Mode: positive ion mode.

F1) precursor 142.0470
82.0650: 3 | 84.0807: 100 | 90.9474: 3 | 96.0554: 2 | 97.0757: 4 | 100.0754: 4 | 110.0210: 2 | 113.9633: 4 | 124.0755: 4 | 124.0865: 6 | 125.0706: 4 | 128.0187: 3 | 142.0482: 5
Not annotated. Observed at 17 s.

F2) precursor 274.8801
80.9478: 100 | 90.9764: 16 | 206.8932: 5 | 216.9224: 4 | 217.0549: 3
Reads as inorganic or metal-containing ion. Observed at 19 s.

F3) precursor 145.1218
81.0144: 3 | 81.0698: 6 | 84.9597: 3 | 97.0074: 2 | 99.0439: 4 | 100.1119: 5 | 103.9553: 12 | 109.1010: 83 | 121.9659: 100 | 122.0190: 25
Neutral losses: 2 H2O to 109.1010. C8H17O2+; most likely C8H16O2 as [M+H]+. No structure assigned. Much of the strong signal is not assigned to this ion. Observed at 132 s.

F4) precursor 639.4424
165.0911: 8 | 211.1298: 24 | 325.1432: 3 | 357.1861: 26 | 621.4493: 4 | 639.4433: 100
By mass alone: 165.0911 C10H13O2+. Formula candidates: C34H64NaO9+ (88% of fragment height). Observed at 408 s.

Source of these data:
Sample origin: Homo sapiens
Instrument: Q Exactive
Run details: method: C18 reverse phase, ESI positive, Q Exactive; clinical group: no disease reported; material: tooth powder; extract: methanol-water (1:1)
Data set: phase2 1000 teeth
Tags: Teeth, Stains
